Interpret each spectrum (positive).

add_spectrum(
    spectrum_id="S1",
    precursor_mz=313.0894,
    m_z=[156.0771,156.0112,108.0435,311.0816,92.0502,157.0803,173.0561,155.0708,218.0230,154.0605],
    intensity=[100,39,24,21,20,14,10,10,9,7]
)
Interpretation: Small ions: 173.0561 C6H9N2O4+, 156.0771 C6H10N3O2+, 154.0605 C6H8N3O2+. No confident formula. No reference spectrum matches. Retention 259 s.

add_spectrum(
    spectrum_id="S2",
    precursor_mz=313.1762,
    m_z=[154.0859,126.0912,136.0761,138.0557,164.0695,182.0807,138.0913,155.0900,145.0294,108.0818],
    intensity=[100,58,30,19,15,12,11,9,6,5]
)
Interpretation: Ranked ion formulas (unconfirmed): C15H25N2O5+, score 0.89. The first would be C15H24N2O5 as [M+H]+. Assuming C15H25N2O5+: main product ions: 182.0807 C9H12NO3+, 164.0695 C9H10NO2+, 154.0859 C8H12NO2+, 138.0913 C8H12NO+, 138.0557 C7H8NO2+, 136.0761 C8H10NO+, 126.0912 C7H12NO+. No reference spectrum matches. Retention 274 s.

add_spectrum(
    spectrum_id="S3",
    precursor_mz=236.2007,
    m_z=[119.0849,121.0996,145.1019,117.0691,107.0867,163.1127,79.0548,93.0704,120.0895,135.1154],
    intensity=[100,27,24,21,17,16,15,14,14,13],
    assignment=["C9H11+ (C6H15NO lost)","","","C9H9+ (C6H17NO lost)","","","C6H7+ (C9H19NO lost)","C7H9+ (C8H17NO lost)","",""]
)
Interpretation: Ion formula probably C15H26NO+. Estimated probability 0.82. Retention 288 s.

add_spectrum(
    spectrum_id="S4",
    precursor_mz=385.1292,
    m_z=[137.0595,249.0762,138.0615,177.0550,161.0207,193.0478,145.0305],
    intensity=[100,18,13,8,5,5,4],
    assignment=["C8H9O2+","C13H13O5+ (C8H8O2 lost)","","C10H9O3+","","",""]
)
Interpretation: Likely formula C21H20O7 ([M+H]+, ion C21H21O7+). Estimated probability 0.72. Retention 288 s.

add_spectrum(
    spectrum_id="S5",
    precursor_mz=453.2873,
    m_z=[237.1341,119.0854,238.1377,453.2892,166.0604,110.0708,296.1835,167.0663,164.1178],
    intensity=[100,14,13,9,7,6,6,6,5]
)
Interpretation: Small ions: 164.1178 C9H14N3+, 119.0854 C9H11+, 110.0708 C5H8N3+. No confident formula. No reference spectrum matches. Retention 292 s.

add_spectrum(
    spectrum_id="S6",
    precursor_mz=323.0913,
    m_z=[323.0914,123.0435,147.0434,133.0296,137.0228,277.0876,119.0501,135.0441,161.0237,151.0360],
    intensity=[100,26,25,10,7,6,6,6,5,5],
    assignment=["precursor","C7H7O2+","C9H7O2+ (C10H8O3 lost)","","C7H5O3+ (C12H10O2 lost)","","","C8H7O2+ (C11H8O3 lost)","C9H5O3+ (C10H10O2 lost)",""]
)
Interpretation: Likely formula C19H14O5 ([M+H]+, ion C19H15O5+). Estimated probability 0.75. Retention 292 s.

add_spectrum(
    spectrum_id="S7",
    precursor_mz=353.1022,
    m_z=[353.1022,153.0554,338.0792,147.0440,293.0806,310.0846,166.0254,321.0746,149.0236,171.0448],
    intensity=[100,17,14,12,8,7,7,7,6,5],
    assignment=["precursor","C8H9O3+","C19H14O6+•","C9H7O2+","C18H13O4+ (C2H4O2 lost)","","C8H6O4+•","C19H13O5+ (CH4O lost)","C8H5O3+","C11H7O2+ (C9H10O4 lost)"]
)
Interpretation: Likely formula C20H16O6 ([M+H]+, ion C20H17O6+). Estimated probability 0.78. Retention 294 s.
Structure candidates for C20H16O6 [M+H]+, most likely first: COc1cc(C=C2OC(C=Cc3ccc(O)cc3)=CC2=O)cc(O)c1O 0.36 | not listed 0.64

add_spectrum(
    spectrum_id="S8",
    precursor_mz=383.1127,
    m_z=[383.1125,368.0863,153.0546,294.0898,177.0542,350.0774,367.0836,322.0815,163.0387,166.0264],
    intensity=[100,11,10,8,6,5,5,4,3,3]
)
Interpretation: Likely formula C21H18O7 ([M+H]+, ion C21H19O7+). Retention 299 s.

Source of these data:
Source given for the study: food metagenome
Mass spectrometer: maXis
Preparation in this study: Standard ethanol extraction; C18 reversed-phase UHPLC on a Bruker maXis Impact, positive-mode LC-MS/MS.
Extract: ethanol
Method: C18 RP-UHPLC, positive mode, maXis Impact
Material: chicken flavor ramen seasoning
Title: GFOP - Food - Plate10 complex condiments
